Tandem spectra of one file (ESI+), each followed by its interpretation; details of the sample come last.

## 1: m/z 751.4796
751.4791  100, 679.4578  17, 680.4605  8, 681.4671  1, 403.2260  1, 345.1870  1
Ion formula probably C44H68N2O6P+. This scan alone may not settle the call. It comes off at 9.0 min.
Fragment ions: 751.4791 precursor; 679.4578 C41H64N2O4P+ (C3H4O2 lost); 403.2260 C27H31O3+

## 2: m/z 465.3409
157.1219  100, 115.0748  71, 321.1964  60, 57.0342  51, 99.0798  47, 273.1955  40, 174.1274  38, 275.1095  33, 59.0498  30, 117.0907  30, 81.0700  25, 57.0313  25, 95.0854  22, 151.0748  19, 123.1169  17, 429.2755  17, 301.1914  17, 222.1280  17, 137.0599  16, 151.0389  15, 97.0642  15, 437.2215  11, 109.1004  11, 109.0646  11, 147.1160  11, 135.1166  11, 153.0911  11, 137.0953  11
Ion formula probably C24H49O8+. It comes off at 8.8 min.
Candidates for C24H48O8 [M+H]+, with the chance of each: CCC(C)(C)C(=O)OCC(C)OCC(C)OCC(C)OCC(C)OCC(C)OCC(C)O, p=15%; other, p=85%
Fragment ions: 157.1219 C9H17O2+; 153.0911 C9H13O2+; 151.0748 C9H11O2+; 151.0389 C8H7O3+; 147.1160 C11H15+; 137.0953 C9H13O+; 137.0599 C8H9O2+; 135.1166 C10H15+; 123.1169 C9H15+; 117.0907 C6H13O2+; 115.0748 C6H11O2+; 109.1004 C8H13+; 109.0646 C7H9O+; 99.0798 C6H11O+; 97.0642 C6H9O+; 95.0854 C7H11+; 81.0700 C6H9+; 59.0498 C3H7O+; 57.0342 C3H5O+

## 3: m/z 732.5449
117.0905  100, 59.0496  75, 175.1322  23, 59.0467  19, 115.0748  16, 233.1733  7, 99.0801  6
[M+NH4]+ of C36H74O13, probably PPG (12), CC(O)COC(C)COC(C)COC(C)COC(C)COC(C)COC(C)COC(C)COC(C)COC(C)COC(C)COC(C)CO. Likely class: Organooxygen compounds. It comes off at 9.0 min.
Candidates for C36H74O13 [M+NH4]+, with the chance of each: PPG (12), CC(O)COC(C)COC(C)COC(C)COC(C)COC(C)COC(C)COC(C)COC(C)COC(C)COC(C)COC(C)CO, p=88%; other, p=12%
Fragment ions: 233.1733 C12H25O4+; 175.1322 C9H19O3+; 117.0905 C6H13O2+; 115.0748 C6H11O2+; 99.0801 C6H11O+; 59.0496 C3H7O+

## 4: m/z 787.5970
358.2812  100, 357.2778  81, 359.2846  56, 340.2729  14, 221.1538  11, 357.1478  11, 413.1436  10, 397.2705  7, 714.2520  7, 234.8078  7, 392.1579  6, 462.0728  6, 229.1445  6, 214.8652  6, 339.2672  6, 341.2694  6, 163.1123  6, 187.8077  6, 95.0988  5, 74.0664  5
Ion formula probably C48H81O8+. What was isolated is the M+2 isotope of that ion. It comes off at 8.9 min.

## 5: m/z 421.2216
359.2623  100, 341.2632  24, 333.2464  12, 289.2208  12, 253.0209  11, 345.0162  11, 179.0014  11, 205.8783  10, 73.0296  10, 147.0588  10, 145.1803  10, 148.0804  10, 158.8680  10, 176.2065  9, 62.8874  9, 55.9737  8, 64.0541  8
Ion formula C18H38NaO7S+; adduct and structure open. This scan alone may not settle the call. It comes off at 9.1 min.

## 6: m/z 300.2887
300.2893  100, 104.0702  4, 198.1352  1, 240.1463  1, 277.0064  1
Likely formula C18H37NO2 ([M+H]+, ion C18H38NO2+). It comes off at 9.0 min.
Fragment ions: 300.2893 precursor; 104.0702 C4H10NO2+

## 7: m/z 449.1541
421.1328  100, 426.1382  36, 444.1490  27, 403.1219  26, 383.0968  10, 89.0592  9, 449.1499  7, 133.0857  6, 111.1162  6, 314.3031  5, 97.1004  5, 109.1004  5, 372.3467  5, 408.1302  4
By mass alone: 133.0857 C6H13O3+, 111.1162 C8H15+, 89.0592 C4H9O2+. It comes off at 8.8 min.

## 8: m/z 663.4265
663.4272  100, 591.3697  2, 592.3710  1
Likely formula C32H64O12 ([M+Na]+, ion C32H64NaO12+). This ion alone may not settle the call. It comes off at 9.2 min.

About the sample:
Source given for the study: environmental samples
Acquired on: LTQ Orbitrap Elite
Material: sea spray aerosol on filter
Dataset: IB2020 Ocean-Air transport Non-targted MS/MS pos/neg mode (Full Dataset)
